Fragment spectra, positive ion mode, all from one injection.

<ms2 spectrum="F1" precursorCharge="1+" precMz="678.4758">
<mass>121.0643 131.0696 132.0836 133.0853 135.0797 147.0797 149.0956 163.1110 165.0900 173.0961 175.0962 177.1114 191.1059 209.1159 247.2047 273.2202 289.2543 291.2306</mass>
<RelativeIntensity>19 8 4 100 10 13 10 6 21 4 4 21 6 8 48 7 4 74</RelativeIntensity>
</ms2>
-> [M+NH4]+ of C35H64O11; a weak lead is CCCCCCCCCc1ccc(OCCOCCOCCOCCOCCOCCOCCOCCOCCOCCO)cc1 or something close to it. Confidence 0.53. Retention time: 15.3 min.
Possible structures for C35H64O11 [M+NH4]+ (probability): CCCCCCCCCc1ccc(OCCOCCOCCOCCOCCOCCOCCOCCOCCOCCO)cc1: 34%; CC(C)CC(C)CC(C)c1ccc(OCCOCCOCCOCCOCCOCCOCCOCCOCCOCCO)cc1: 6%; CCC(C)CCC(CC)c1ccc(OCCOCCOCCOCCOCCOCCOCCOCCOCCOCCO)cc1: 6%; CCCCCCC(C)(C)c1ccc(OCCOCCOCCOCCOCCOCCOCCOCCOCCOCCO)cc1: 4%; CC(C)CCCCCCc1ccc(OCCOCCOCCOCCOCCOCCOCCOCCOCCOCCO)cc1: 3%; not listed: 47%
Fragment ions: 121.0643 C8H9O+; 131.0696 C6H11O3+; 133.0853 C6H13O3+; 135.0797 C9H11O+; 147.0797 C10H11O+; 149.0956 C10H13O+; 163.1110 C11H15O+; 165.0900 C10H13O2+; 173.0961 C12H13O+; 175.0962 C8H15O4+; 177.1114 C8H17O4+; 191.1059 C12H15O2+; 209.1159 C12H17O3+; 247.2047 C17H27O+; 273.2202 C19H29O+; 291.2306 C19H31O2+

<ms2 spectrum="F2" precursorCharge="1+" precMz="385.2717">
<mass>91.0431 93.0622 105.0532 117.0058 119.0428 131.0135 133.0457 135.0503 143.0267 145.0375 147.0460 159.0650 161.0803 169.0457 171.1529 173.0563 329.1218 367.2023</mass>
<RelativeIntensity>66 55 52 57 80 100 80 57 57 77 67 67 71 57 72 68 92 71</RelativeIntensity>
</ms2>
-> Best ion formula, uncertain: C25H37O3+. A better scan would help confirm this. Some main peaks are unassigned, so the spectrum may be mixed. Retention time: 15.3 min.

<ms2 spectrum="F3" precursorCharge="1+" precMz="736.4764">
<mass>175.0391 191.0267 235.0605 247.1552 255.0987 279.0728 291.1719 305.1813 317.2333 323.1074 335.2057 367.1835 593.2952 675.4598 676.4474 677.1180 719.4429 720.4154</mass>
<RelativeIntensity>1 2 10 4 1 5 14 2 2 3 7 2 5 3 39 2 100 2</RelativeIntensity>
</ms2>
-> Best ion formula, uncertain: C37H70NO13+. A better scan would help confirm this. Retention time: 15.3 min.

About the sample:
Sample origin: Homo sapiens
Instrument: LTQ Orbitrap Velos
Preparation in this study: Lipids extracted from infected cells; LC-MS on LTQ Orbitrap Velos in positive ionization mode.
Treatment: mock infection
Material: cells
Method: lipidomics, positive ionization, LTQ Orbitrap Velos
Dose: MOI 5
Time: 60 h post-infection
Strain: 2B4
Project: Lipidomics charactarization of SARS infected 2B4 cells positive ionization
